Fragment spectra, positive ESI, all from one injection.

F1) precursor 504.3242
[375.1727  100% C21H28O4P+ loss of C8H19N; 431.2350  67% C25H36O4P+ loss of C4H11N; 487.2982  21% C29H44O4P+ loss of NH3; 319.1095  5% C17H20O4P+ loss of C12H27N; 448.1735  1%]
What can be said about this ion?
Ion formula probably C29H47NO4P+. Retention 319 s.
Ranked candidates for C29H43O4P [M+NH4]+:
  0.47 CC(C)(C)c1cc2c(c(C(C)(C)C)c1)OP(=O)(O)Oc1c(cc(C(C)(C)C)cc1C(C)(C)C)C2
  0.53 not listed

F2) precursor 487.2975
[375.1727  100% C21H28O4P+ loss of C8H16; 319.1098  19% C17H20O4P+ loss of C12H24; 431.2351  15% C25H36O4P+ loss of C4H8; 263.0464  1%]
Annotation?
Tentatively CC(C)(C)c1cc2c(c(C(C)(C)C)c1)OP(=O)(O)Oc1c(cc(C(C)(C)C)cc1C(C)(C)C)C2 (C29H43O4P, [M+H]+). Retention 320 s.
Ranked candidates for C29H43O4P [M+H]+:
  0.54 CC(C)(C)c1cc2c(c(C(C)(C)C)c1)OP(=O)(O)Oc1c(cc(C(C)(C)C)cc1C(C)(C)C)C2
  0.04 CC(C)(C)c1ccc2c(C(C)(C)C)c1Cc1c(C(C)(C)C)ccc(c1C(C)(C)C)OP(=O)(O)O2
  0.04 COP1(=O)Oc2c(cc(C(C)(C)C)cc2C(C)(C)C)-c2cc(C(C)(C)C)cc(C(C)(C)C)c2O1
  0.04 CC(C)(C)c1cc2c(c(C(C)(C)C)c1)Cc1c(cc(C(C)(C)C)cc1C(C)(C)C)OP(=O)(O)O2
  0.34 not listed

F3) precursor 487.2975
[375.1728  100% C21H28O4P+ loss of C8H16; 319.1099  19% C17H20O4P+ loss of C12H24; 431.2353  15% C25H36O4P+ loss of C4H8; 263.0463  1%]
Identity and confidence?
Tentatively CC(C)(C)c1cc2c(c(C(C)(C)C)c1)OP(=O)(O)Oc1c(cc(C(C)(C)C)cc1C(C)(C)C)C2 (C29H43O4P, [M+H]+). Retention 329 s.
Ranked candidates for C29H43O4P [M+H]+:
  0.54 CC(C)(C)c1cc2c(c(C(C)(C)C)c1)OP(=O)(O)Oc1c(cc(C(C)(C)C)cc1C(C)(C)C)C2
  0.04 CC(C)(C)c1ccc2c(C(C)(C)C)c1Cc1c(C(C)(C)C)ccc(c1C(C)(C)C)OP(=O)(O)O2
  0.04 COP1(=O)Oc2c(cc(C(C)(C)C)cc2C(C)(C)C)-c2cc(C(C)(C)C)cc(C(C)(C)C)c2O1
  0.04 CC(C)(C)c1cc2c(c(C(C)(C)C)c1)Cc1c(cc(C(C)(C)C)cc1C(C)(C)C)OP(=O)(O)O2
  0.34 not listed

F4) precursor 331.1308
[331.1310  100% C15H24O6P+ precursor; 175.0157  64% C6H8O4P+ loss of C9H16O2; 231.0786  20% C10H16O4P+ loss of C5H8O2; 275.0686  18% C11H16O6P+ loss of C4H8; 227.0473  5% C10H12O4P+ loss of C5H12O2; 101.0597  5% C5H9O2+; 181.0264  2%; 283.1096  1%]
Which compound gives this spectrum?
Ion formula probably C15H24O6P+. Retention 278 s.
Ranked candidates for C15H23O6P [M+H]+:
  0.15 CCCCOP(=O)(OCC1(CO)COC1)Oc1ccccc1 (in silico)
  0.85 not listed

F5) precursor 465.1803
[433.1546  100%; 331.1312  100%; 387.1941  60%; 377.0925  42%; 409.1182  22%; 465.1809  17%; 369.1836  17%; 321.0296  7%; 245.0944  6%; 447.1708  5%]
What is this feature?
Mass differences fit CH4O to 433.1546, C4H8 to 409.1182. Tentative formulas, best first: C20H35O8P2+, score 0.66. The first would be C20H34O8P2 as [M+H]+. Under C20H35O8P2+: main product ions: 447.1708 C20H33O7P2+, 433.1546 C19H31O7P2+, 409.1182 C16H27O8P2+, 377.0925 C15H23O7P2+, 369.1836 C19H30O5P+, 321.0296 C11H15O7P2+, 245.0944 C11H18O4P+. Retention 265 s.

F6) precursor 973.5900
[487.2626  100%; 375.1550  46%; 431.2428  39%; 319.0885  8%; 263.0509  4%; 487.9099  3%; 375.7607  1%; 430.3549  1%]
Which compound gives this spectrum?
Ion formula probably C58H87O8P2+. This scan alone may not settle the call. Retention 333 s.
Ranked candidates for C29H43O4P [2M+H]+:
  0.30 CC(C)(C)c1cc2c(c(C(C)(C)C)c1)OP(=O)(O)Oc1c(cc(C(C)(C)C)cc1C(C)(C)C)C2
  0.70 not listed

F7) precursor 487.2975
[375.1726  100% C21H28O4P+ loss of C8H16; 319.1097  19% C17H20O4P+ loss of C12H24; 431.2350  14% C25H36O4P+ loss of C4H8; 263.0468  1%]
Which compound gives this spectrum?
Tentatively CC(C)(C)c1cc2c(c(C(C)(C)C)c1)OP(=O)(O)Oc1c(cc(C(C)(C)C)cc1C(C)(C)C)C2 (C29H43O4P, [M+H]+). Retention 291 s.
Ranked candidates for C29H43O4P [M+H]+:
  0.54 CC(C)(C)c1cc2c(c(C(C)(C)C)c1)OP(=O)(O)Oc1c(cc(C(C)(C)C)cc1C(C)(C)C)C2
  0.04 CC(C)(C)c1ccc2c(C(C)(C)C)c1Cc1c(C(C)(C)C)ccc(c1C(C)(C)C)OP(=O)(O)O2
  0.04 COP1(=O)Oc2c(cc(C(C)(C)C)cc2C(C)(C)C)-c2cc(C(C)(C)C)cc(C(C)(C)C)c2O1
  0.04 CC(C)(C)c1cc2c(c(C(C)(C)C)c1)Cc1c(cc(C(C)(C)C)cc1C(C)(C)C)OP(=O)(O)O2
  0.34 not listed

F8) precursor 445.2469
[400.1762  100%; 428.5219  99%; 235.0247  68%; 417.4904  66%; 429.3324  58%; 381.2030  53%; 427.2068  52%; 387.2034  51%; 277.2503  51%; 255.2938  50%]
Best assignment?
Unassigned. Retention 268 s.

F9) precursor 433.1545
[433.1548  100% C19H31O7P2+ precursor; 377.0925  73% C15H23O7P2+ loss of C4H8; 117.0102  35%; 321.0297  33% C11H15O7P2+ loss of C8H16; 147.0210  19% C5H8O3P+; 347.0818  7% C14H21O6P2+ loss of C5H10O; 175.0158  5% C6H8O4P+; 165.0315  5% C5H10O4P+; 244.9981  4% C5H11O7P2+ loss of C14H20; 241.0631  3%]
Which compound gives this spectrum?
Ion formula probably C19H31O7P2+. Retention 262 s.
Ranked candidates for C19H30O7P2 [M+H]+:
  0.16 CC(C)(C)c1ccc(OP2(=O)OCC3(COP(=O)(O)C3)CO2)c(C(C)(C)C)c1 (in silico)
  0.84 not listed

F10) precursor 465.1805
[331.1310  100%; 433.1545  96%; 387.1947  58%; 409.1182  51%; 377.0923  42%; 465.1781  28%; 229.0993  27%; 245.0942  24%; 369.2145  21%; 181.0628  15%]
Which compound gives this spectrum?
Mass differences fit CH4O to 433.1545, C4H8 to 409.1182. Tentative formulas, best first: C20H35O8P2+, score 0.64. The first would be C20H34O8P2 as [M+H]+. Under C20H35O8P2+: fragment formulas: 433.1545 C19H31O7P2+, 409.1182 C16H27O8P2+, 377.0923 C15H23O7P2+, 245.0942 C11H18O4P+, 229.0993 C11H18O3P+, 181.0628 C6H14O4P+. Retention 277 s.

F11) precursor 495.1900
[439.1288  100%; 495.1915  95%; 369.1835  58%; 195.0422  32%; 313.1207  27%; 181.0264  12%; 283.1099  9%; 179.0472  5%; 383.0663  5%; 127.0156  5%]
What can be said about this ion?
Mass differences fit C4H8 to 439.1288. Tentative formulas, best first: C21H37O9P2+, score 0.50. The first would be C21H36O9P2 as [M+H]+. Under C21H37O9P2+: fragments: 439.1288 C17H29O9P2+, 383.0663 C13H21O9P2+, 369.1835 C19H30O5P+, 313.1207 C15H22O5P+, 283.1099 C14H20O4P+, 195.0422 C6H12O5P+, 181.0264 C5H10O5P+, 179.0472 C6H12O4P+, 127.0156 C2H8O4P+. Retention 259 s.

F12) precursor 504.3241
[375.1727  100% C21H28O4P+ loss of C8H19N; 431.2350  72% C25H36O4P+ loss of C4H11N; 487.2980  20% C29H44O4P+ loss of NH3; 319.1102  6% C17H20O4P+ loss of C12H27N]
Which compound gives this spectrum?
Ion formula probably C29H47NO4P+. Retention 338 s.
Ranked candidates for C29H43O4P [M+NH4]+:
  0.47 CC(C)(C)c1cc2c(c(C(C)(C)C)c1)OP(=O)(O)Oc1c(cc(C(C)(C)C)cc1C(C)(C)C)C2
  0.53 not listed

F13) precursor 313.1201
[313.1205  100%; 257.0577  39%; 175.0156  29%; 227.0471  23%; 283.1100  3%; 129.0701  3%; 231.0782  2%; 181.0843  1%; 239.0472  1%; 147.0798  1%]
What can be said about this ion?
Mass differences fit C4H8 to 257.0577. Tentative formulas, best first: C15H22O5P+, score 0.64; C20H18NaO2+, score 0.13. The first would be C15H21O5P as [M+H]+. Under C15H22O5P+: fragment formulas: 283.1100 C14H20O4P+, 257.0577 C11H14O5P+, 231.0782 C10H16O4P+, 227.0471 C10H12O4P+, 175.0156 C6H8O4P+, 129.0701 C10H9+. Retention 289 s.

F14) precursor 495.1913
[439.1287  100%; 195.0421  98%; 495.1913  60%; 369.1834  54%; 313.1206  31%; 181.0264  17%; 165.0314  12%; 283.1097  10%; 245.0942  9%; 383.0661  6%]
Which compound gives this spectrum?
Mass differences fit C4H8 to 439.1287. Tentative formulas, best first: C21H37O9P2+, score 0.82. The first would be C21H36O9P2 as [M+H]+. Under C21H37O9P2+: peaks explained: 439.1287 C17H29O9P2+, 383.0661 C13H21O9P2+, 369.1834 C19H30O5P+, 313.1206 C15H22O5P+, 283.1097 C14H20O4P+, 245.0942 C11H18O4P+, 195.0421 C6H12O5P+, 181.0264 C5H10O5P+, 165.0314 C5H10O4P+. Retention 276 s.

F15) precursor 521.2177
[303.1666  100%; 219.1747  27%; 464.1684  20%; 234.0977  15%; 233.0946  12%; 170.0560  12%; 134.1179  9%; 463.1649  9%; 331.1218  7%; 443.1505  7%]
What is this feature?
Small ions: 170.0560 C6H8N3O3+, 134.1179 C6H16NO2+. Retention 284 s.

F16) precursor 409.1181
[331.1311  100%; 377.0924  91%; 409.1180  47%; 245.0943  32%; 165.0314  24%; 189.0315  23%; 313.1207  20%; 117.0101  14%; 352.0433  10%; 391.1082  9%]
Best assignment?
Reads as metal adduct ion. Retention 260 s.

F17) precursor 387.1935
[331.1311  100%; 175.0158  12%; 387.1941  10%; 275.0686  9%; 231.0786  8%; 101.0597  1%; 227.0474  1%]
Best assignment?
Mass differences fit C4H8 to 331.1311. Tentative formulas, best first: C19H32O6P+, score 0.52. Under C19H32O6P+: fragment formulas: 331.1311 C15H24O6P+, 275.0686 C11H16O6P+, 231.0786 C10H16O4P+, 175.0158 C6H8O4P+. Retention 258 s.

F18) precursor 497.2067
[245.0944  100% C11H18O4P+; 401.2099  55% C20H34O6P+ loss of CH5O3P; 197.0578  49% C6H14O5P+; 301.1570  36% C15H26O4P+ loss of C6H13O5P; 189.0316  19% C7H10O4P+; 97.0049  17% CH6O3P+; 419.2202  15%; 241.0632  14% C11H14O4P+; 447.1709  12% C20H33O7P2+ loss of CH6O2; 167.0471  8% C5H12O4P+]
Which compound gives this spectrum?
Ion formula probably C21H39O9P2+. Retention 257 s.

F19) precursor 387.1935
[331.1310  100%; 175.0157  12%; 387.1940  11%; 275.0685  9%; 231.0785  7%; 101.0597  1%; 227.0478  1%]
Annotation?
Mass differences fit C4H8 to 331.1310. Tentative formulas, best first: C19H32O6P+, score 0.45. Retention 286 s.

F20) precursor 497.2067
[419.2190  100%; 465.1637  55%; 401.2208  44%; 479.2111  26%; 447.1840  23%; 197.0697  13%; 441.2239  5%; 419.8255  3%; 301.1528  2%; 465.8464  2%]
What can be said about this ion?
Ion formula probably C25H30ClN6O3+. This scan alone may not settle the call. Retention 257 s.

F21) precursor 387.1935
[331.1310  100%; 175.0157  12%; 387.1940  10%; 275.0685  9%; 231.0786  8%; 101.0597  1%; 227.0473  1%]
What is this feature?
Mass differences fit C4H8 to 331.1310. Tentative formulas, best first: C19H32O6P+, score 0.45. Retention 266 s.

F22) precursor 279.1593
[149.0236  100% C8H5O3+ loss of C8H18O; 279.1574  28% C16H23O4+ precursor; 109.1013  9% C8H13+ loss of C8H10O4; 95.0854  7% C7H11+ loss of C9H12O4; 123.1167  7% C9H15+ loss of C7H8O4; 137.0966  6% C9H13O+ loss of C7H10O3; 261.2211  6%; 261.1869  5%; 121.1010  4% C9H13+ loss of C7H10O4; 243.1393  4% C16H19O2+ loss of 2 H2O]
What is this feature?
C16H23O4+; most likely C16H22O4 as [M+H]+. No structure assigned. Retention 297 s.
Ranked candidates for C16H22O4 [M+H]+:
  0.20 Dibutyl phthalate, CCCCOC(=O)c1ccccc1C(=O)OCCCC
  0.11 Diisobutyl phthalate, CC(C)COC(=O)c1ccccc1C(=O)OCC(C)C
  0.06 MEHP, CCCCC(CC)COC(=O)c1ccccc1C(=O)O
  0.04 Octyl hydrogen phthalate, CCCCCCCCOC(=O)c1ccccc1C(=O)O
  0.59 not listed

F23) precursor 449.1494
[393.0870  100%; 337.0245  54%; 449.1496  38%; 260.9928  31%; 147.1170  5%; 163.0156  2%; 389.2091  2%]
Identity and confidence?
Mass differences fit C4H8 to 393.0870. Tentative formulas, best first: C19H31O8P2+, score 0.40; C24H27NaO5P+, score 0.11. Retention 309 s.

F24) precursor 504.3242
[375.1728  100% C21H28O4P+ loss of C8H19N; 431.2352  71% C25H36O4P+ loss of C4H11N; 487.2982  21% C29H44O4P+ loss of NH3; 319.1101  6% C17H20O4P+ loss of C12H27N]
Best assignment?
Ion formula probably C29H47NO4P+. Retention 302 s.
Ranked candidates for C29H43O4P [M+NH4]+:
  0.47 CC(C)(C)c1cc2c(c(C(C)(C)C)c1)OP(=O)(O)Oc1c(cc(C(C)(C)C)cc1C(C)(C)C)C2
  0.53 not listed

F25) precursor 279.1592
[149.0237  100% C8H5O3+ loss of C8H18O; 279.1587  18% C16H23O4+ precursor; 137.0968  5% C9H13O+ loss of C7H10O3; 95.0858  4% C7H11+ loss of C9H12O4; 261.2215  4%; 109.1004  3%; 123.1168  3%; 123.0809  3%; 107.0854  2%; 151.1125  2%]
What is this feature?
[M+H]+ of C16H22O4; a weak lead is Dibutyl phthalate, CCCCOC(=O)c1ccccc1C(=O)OCCCC or something close to it. Retention 325 s.
Ranked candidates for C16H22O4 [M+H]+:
  0.51 Dibutyl phthalate, CCCCOC(=O)c1ccccc1C(=O)OCCCC
  0.07 Diisobutyl phthalate, CC(C)COC(=O)c1ccccc1C(=O)OCC(C)C
  0.05 MEHP, CCCCC(CC)COC(=O)c1ccccc1C(=O)O
  0.37 not listed

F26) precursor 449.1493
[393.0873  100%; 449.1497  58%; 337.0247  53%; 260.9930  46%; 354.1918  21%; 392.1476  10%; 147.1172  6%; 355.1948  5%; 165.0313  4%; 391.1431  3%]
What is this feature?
Mass differences fit C4H8 to 393.0873. Small ions: 147.1172 C11H15+. Retention 288 s.

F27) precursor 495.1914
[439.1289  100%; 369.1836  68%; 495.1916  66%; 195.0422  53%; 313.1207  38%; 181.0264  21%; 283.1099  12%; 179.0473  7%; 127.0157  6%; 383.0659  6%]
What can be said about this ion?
Mass differences fit C4H8 to 439.1289. Tentative formulas, best first: C21H37O9P2+, score 0.81. The first would be C21H36O9P2 as [M+H]+. Under C21H37O9P2+: assigned ions: 439.1289 C17H29O9P2+, 383.0659 C13H21O9P2+, 369.1836 C19H30O5P+, 313.1207 C15H22O5P+, 283.1099 C14H20O4P+, 195.0422 C6H12O5P+, 181.0264 C5H10O5P+, 179.0473 C6H12O4P+, 127.0157 C2H8O4P+. Retention 267 s.

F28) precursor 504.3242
[375.1728  100% C21H28O4P+ loss of C8H19N; 431.2351  72% C25H36O4P+ loss of C4H11N; 487.2982  21% C29H44O4P+ loss of NH3; 319.1099  5% C17H20O4P+ loss of C12H27N]
What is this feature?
Ion formula probably C29H47NO4P+. Retention 328 s.
Ranked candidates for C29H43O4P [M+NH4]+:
  0.47 CC(C)(C)c1cc2c(c(C(C)(C)C)c1)OP(=O)(O)Oc1c(cc(C(C)(C)C)cc1C(C)(C)C)C2
  0.53 not listed

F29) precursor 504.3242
[375.1728  100% C21H28O4P+ loss of C8H19N; 431.2352  69% C25H36O4P+ loss of C4H11N; 487.2983  21% C29H44O4P+ loss of NH3; 319.1111  6% C17H20O4P+ loss of C12H27N]
What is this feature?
Ion formula probably C29H47NO4P+. Retention 311 s.
Ranked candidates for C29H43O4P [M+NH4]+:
  0.47 CC(C)(C)c1cc2c(c(C(C)(C)C)c1)OP(=O)(O)Oc1c(cc(C(C)(C)C)cc1C(C)(C)C)C2
  0.53 not listed

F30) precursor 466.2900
[184.0738  100% C5H15NO4P+; 104.1071  51% C5H14NO+; 466.2937  43% C22H45NO7P+ precursor; 448.2835  14% C22H43NO6P+ loss of H2O; 393.0871  4%; 283.2276  3%; 258.1108  3%; 389.2093  1%; 434.1579  1%]
Best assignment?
C22H45NO7P+; most likely C22H44NO7P as [M+H]+. No structure assigned. Retention 305 s.

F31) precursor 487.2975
[375.1727  100% C21H28O4P+ loss of C8H16; 319.1099  20% C17H20O4P+ loss of C12H24; 431.2353  14% C25H36O4P+ loss of C4H8; 263.0473  1%]
What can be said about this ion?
Tentatively CC(C)(C)c1cc2c(c(C(C)(C)C)c1)OP(=O)(O)Oc1c(cc(C(C)(C)C)cc1C(C)(C)C)C2 (C29H43O4P, [M+H]+). Retention 311 s.
Ranked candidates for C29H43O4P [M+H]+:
  0.54 CC(C)(C)c1cc2c(c(C(C)(C)C)c1)OP(=O)(O)Oc1c(cc(C(C)(C)C)cc1C(C)(C)C)C2
  0.04 CC(C)(C)c1ccc2c(C(C)(C)C)c1Cc1c(C(C)(C)C)ccc(c1C(C)(C)C)OP(=O)(O)O2
  0.04 COP1(=O)Oc2c(cc(C(C)(C)C)cc2C(C)(C)C)-c2cc(C(C)(C)C)cc(C(C)(C)C)c2O1
  0.04 CC(C)(C)c1cc2c(c(C(C)(C)C)c1)Cc1c(cc(C(C)(C)C)cc1C(C)(C)C)OP(=O)(O)O2
  0.34 not listed

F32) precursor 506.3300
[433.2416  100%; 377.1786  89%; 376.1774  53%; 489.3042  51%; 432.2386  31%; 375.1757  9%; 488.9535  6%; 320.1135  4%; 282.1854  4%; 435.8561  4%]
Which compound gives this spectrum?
Ion formula probably C29H47NO4P+. The selected precursor is its M+2 isotope peak. Retention 333 s.

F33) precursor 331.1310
[331.1312  100% C15H24O6P+ precursor; 175.0158  63% C6H8O4P+ loss of C9H16O2; 231.0787  21% C10H16O4P+ loss of C5H8O2; 275.0687  19% C11H16O6P+ loss of C4H8; 101.0598  6% C5H9O2+; 227.0475  5% C10H12O4P+ loss of C5H12O2; 181.0265  2%; 243.0787  1%; 283.1095  1%]
Identity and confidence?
Ion formula probably C15H24O6P+. Retention 269 s.
Ranked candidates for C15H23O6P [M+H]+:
  0.15 CCCCOP(=O)(OCC1(CO)COC1)Oc1ccccc1 (in silico)
  0.85 not listed

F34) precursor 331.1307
[331.1313  100% C15H24O6P+ precursor; 175.0158  87% C6H8O4P+ loss of C9H16O2; 231.0787  24% C10H16O4P+ loss of C5H8O2; 275.0687  22% C11H16O6P+ loss of C4H8; 227.0475  7% C10H12O4P+ loss of C5H12O2; 101.0598  7% C5H9O2+; 181.0267  2%]
Annotation?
Ion formula probably C15H24O6P+. Retention 256 s.
Ranked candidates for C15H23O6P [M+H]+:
  0.15 CCCCOP(=O)(OCC1(CO)COC1)Oc1ccccc1 (in silico)
  0.85 not listed

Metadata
MS platform: LTQ Velos ETD
Sample: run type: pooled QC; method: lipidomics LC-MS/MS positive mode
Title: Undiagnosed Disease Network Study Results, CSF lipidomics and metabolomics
